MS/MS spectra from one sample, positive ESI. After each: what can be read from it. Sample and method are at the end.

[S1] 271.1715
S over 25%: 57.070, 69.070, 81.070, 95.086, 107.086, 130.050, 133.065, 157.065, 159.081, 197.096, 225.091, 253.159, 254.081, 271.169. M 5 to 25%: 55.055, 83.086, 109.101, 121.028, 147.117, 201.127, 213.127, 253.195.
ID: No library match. Formula: undetermined. Low-mass fragments fit 109.101 C8H13+, 107.086 C8H11+, 95.086 C7H11+, 83.086 C6H11+, 81.070 C6H9+, 69.070 C5H9+, 57.070 C4H9+, 55.055 C4H7+. RT = 0.1 min

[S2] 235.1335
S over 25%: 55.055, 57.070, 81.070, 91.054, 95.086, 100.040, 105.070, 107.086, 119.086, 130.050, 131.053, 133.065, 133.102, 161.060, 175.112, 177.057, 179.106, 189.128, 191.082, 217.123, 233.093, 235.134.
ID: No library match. Formula: undetermined. Neutral losses: H2O to 217.123, CH2O2 to 189.128, C2H4O2 to 175.112. Low-mass fragments fit 133.102 C10H13+, 119.086 C9H11+, 107.086 C8H11+, 105.070 C8H9+, 95.086 C7H11+, 91.054 C7H7+, 81.070 C6H9+, 57.070 C4H9+, 55.055 C4H7+. RT = 0.2 min

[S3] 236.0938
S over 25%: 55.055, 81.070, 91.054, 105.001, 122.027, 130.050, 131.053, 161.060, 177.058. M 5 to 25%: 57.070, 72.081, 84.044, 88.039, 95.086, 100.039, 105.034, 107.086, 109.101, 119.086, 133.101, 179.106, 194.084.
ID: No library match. Formula: undetermined. Neutral losses: C2H2O to 194.084. Low-mass fragments fit 133.101 C10H13+, 130.050 C5H8NO3+, 119.086 C9H11+, 109.101 C8H13+, 107.086 C8H11+, 100.039 C4H6NO2+, 95.086 C7H11+, 91.054 C7H7+, 88.039 C3H6NO2+, 84.044 C4H6NO+, 81.070 C6H9+, 72.081 C4H10N+, 57.070 C4H9+, 55.055 C4H7+. RT = 0.4 min

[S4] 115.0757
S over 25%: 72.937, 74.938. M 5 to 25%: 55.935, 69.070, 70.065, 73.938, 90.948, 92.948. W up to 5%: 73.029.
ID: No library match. Formula: undetermined. Neutral losses: CH2O2 to 69.070. Low-mass fragments fit 70.065 C4H8N+, 69.070 C5H9+. RT = 0.5 min

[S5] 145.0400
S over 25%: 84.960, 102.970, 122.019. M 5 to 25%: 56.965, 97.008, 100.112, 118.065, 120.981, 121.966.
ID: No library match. Formula: undetermined. RT = 0.6 min

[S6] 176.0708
S over 25%: 130.065 [C9H8N+ (loss of CH2O2)]. M 5 to 25%: 125.003, 128.951, 135.945, 146.961, 176.071 [precursor]. W up to 5%: 153.956.
ID: [M+H]+ of C10H9NO2; best candidate, uncertain: Indole-3-acetic acid, O=C(O)Cc1c[nH]c2ccccc12. Estimated probability 0.64. RT = 0.7 min.
Chance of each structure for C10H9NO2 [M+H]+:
- Indole-3-acetic acid, O=C(O)Cc1c[nH]c2ccccc12: 0.64
- none of these: 0.36

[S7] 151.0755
S over 25%: 95.086 [C7H11+ (loss of C2O2)], 105.034 [C7H5O+ (loss of C2H6O)], 105.070 [C8H9+ (loss of CH2O2)], 109.065 [C7H9O+ (loss of C2H2O)], 110.060, 122.019, 123.081 [C8H11O+ (loss of CO)], 128.019, 132.044, 151.076 [precursor]. M 5 to 25%: 56.965, 67.055 [C5H7+ (loss of C4H4O2)], 81.070 [C6H9+ (loss of C3H2O2)], 91.054 [C7H7+ (loss of C2H4O2)], 93.070 [C7H9+ (loss of C2H2O2)], 95.049 [C6H7O+ (loss of C3H4O)], 100.024, 106.037, 107.086 [C8H11+ (loss of CO2)], 122.060, 133.028, 134.060.
ID: Ion C9H11O2+, likely [M+H]+ of C9H10O2; structure open. Estimated probability 0.75. RT = 0.7 min.
Chance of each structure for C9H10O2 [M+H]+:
- Phenylacetylcarbinol, CC(=O)C(O)c1ccccc1: 0.10
- Hydrocinnamic acid, O=C(O)CCc1ccccc1: 0.05
- none of these: 0.85

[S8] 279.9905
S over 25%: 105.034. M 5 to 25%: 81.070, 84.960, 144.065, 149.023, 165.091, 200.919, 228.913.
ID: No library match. Formula: undetermined. RT = 0.7 min

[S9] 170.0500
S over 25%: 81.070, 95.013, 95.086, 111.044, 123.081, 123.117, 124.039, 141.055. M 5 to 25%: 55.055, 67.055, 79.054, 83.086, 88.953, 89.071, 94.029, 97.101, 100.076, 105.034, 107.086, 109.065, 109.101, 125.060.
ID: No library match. Formula: undetermined. Low-mass fragments fit 123.081 C8H11O+, 109.065 C7H9O+, 107.086 C8H11+, 95.086 C7H11+, 94.029 C5H4NO+, 81.070 C6H9+, 79.054 C6H7+, 67.055 C5H7+, 55.055 C4H7+. RT = 0.7 min

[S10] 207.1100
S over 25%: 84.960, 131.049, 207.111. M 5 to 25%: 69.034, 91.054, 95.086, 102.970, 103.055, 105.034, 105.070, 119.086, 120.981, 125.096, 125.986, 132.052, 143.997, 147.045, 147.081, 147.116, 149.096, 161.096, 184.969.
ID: Ion formula probably C9H16N2NaO2+. Another ion of the same compound would help confirm this. Much of the strong signal is not assigned to this ion. RT = 0.7 min

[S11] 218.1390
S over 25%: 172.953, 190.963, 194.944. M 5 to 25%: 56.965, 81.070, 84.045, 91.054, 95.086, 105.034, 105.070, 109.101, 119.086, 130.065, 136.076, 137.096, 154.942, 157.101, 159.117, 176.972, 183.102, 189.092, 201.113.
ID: Ion formula C10H20NO4+; adduct and structure open. A better scan would help confirm this. Much of the strong signal is not assigned to this ion. RT = 0.8 min

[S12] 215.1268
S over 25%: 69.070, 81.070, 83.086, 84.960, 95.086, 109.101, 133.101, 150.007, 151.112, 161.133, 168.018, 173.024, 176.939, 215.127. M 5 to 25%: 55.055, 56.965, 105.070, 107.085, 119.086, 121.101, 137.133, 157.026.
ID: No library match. Formula: undetermined. Neutral losses: CH2O2 + H2O to 151.112, C5H8O4 to 83.086. Low-mass fragments fit 161.133 C12H17+, 151.112 C10H15O+, 137.133 C10H17+, 121.101 C9H13+, 109.101 C8H13+, 107.085 C8H11+, 95.086 C7H11+, 83.086 C6H11+, 81.070 C6H9+, 69.070 C5H9+, 55.055 C4H7+. RT = 0.9 min

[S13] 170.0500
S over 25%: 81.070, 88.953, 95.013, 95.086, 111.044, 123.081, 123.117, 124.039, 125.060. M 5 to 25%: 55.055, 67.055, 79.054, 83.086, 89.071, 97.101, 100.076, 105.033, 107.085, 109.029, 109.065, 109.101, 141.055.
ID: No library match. Formula: undetermined. Low-mass fragments fit 123.081 C8H11O+, 109.065 C7H9O+, 107.085 C8H11+, 95.086 C7H11+, 81.070 C6H9+, 79.054 C6H7+, 67.055 C5H7+, 55.055 C4H7+. RT = 1.0 min

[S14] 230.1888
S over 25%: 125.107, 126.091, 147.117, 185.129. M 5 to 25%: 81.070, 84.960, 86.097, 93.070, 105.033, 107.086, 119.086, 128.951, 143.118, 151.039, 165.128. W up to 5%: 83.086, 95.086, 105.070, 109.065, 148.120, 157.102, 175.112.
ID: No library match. Formula: undetermined. Low-mass fragments fit 147.117 C11H15+, 119.086 C9H11+, 107.086 C8H11+, 93.070 C7H9+, 86.097 C5H12N+, 81.070 C6H9+. RT = 1.1 min

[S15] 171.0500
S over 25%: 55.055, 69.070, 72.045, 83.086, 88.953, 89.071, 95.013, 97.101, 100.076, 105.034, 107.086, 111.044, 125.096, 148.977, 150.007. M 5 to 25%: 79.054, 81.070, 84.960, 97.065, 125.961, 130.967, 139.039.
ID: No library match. Formula: undetermined. Low-mass fragments fit 100.076 C5H10NO+, 72.045 C3H6NO+. RT = 1.3 min

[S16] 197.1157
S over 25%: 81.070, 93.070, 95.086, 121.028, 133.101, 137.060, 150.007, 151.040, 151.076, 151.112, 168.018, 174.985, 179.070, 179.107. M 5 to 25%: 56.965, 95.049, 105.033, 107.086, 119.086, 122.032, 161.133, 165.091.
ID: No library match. Formula: undetermined. Low-mass fragments fit 165.091 C10H13O2+, 151.112 C10H15O+, 133.101 C10H13+, 119.086 C9H11+, 107.086 C8H11+, 95.086 C7H11+, 95.049 C6H7O+, 93.070 C7H9+, 81.070 C6H9+. RT = 1.3 min

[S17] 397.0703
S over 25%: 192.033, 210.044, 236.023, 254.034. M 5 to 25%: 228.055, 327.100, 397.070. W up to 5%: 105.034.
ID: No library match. Ranked ion formulas (unconfirmed): C16H17N2O8S+ (81% of fragment height). If right, neutral C16H16N2O8S, [M+H]+. Under C16H17N2O8S+: peaks explained: 254.034 C7H12NO7S+, 236.023 C7H10NO6S+, 210.044 C6H12NO5S+, 192.033 C6H10NO4S+, 105.034 C7H5O+. RT = 1.6 min

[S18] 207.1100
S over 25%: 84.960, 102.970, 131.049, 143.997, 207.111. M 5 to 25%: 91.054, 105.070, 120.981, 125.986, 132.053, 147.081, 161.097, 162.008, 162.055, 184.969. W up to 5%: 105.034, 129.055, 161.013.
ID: Ion formula probably C9H16N2NaO2+. Another ion of the same compound would help confirm this. Much of the strong signal is not assigned to this ion. RT = 1.7 min

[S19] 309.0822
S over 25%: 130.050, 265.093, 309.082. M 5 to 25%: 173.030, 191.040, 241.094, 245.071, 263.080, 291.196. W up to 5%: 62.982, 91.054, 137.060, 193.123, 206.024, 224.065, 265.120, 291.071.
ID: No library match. Formula: undetermined. Neutral losses: CO2 to 265.093. Low-mass fragments fit 130.050 C5H8NO3+, 91.054 C7H7+. RT = 1.7 min

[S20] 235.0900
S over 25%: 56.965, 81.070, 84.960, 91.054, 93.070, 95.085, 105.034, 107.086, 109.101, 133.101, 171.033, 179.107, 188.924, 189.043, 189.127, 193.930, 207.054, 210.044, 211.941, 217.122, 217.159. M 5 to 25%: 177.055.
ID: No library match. Formula: undetermined. Low-mass fragments fit 133.101 C10H13+, 109.101 C8H13+, 107.086 C8H11+, 95.085 C7H11+, 93.070 C7H9+, 91.054 C7H7+, 81.070 C6H9+. RT = 1.8 min

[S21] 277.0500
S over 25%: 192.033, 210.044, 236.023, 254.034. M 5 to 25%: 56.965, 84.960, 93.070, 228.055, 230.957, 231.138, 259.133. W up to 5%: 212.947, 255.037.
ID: Ion formula probably C12H14NaO4S+. Another ion of the same compound would help confirm this. Much of the strong signal is not assigned to this ion. RT = 1.9 min

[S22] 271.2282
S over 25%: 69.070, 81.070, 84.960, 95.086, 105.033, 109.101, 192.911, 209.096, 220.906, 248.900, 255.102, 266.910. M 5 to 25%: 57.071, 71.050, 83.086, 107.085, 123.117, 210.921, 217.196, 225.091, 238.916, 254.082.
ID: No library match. Formula: undetermined. Neutral losses: 3 H2O to 217.196. Low-mass fragments fit 123.117 C9H15+, 109.101 C8H13+, 95.086 C7H11+, 83.086 C6H11+, 81.070 C6H9+, 71.050 C4H7O+, 69.070 C5H9+, 57.071 C4H9+. RT = 2.0 min

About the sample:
Mass spectrometer: Q Exactive
Run type: blank
Method: C18 positive ESI, Q Exactive
Project: Amerindians UrbanizationGradient
Accession: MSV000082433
